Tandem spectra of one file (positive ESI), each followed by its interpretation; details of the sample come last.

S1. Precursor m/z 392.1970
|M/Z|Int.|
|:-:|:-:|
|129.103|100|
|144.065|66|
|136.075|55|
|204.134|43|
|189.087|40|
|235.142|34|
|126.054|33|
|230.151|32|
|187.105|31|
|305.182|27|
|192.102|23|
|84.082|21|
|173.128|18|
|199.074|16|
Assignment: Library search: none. Formula: undetermined. Fragments with one fitting formula: 84.082 C5H10N+. Commonly read as 84.082 (lysine or pipecolate immonium), though other structures fit. Retention 0.7 min.

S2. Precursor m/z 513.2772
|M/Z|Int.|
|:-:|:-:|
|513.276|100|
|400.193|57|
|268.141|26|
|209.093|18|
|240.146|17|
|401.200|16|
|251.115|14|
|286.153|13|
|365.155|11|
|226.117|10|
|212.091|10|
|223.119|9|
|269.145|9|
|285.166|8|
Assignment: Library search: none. Formula: undetermined. Retention 1.2 min.

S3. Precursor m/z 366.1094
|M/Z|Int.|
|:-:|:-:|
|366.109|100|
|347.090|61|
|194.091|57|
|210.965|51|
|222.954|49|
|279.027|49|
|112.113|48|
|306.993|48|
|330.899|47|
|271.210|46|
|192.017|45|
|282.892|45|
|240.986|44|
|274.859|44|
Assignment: Ion formula probably C12H22NaO11+. What was isolated is the M+1 isotope of that ion. Retention 1.3 min.

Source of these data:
Organism or sample type: Homo sapiens
Instrument: maXis
Method: RPLC positive mode, maXis impact HD
Material: breast milk
Title: human breast milk metabolomics (positive mode)
Keywords: breast milk, prenatal, drugs
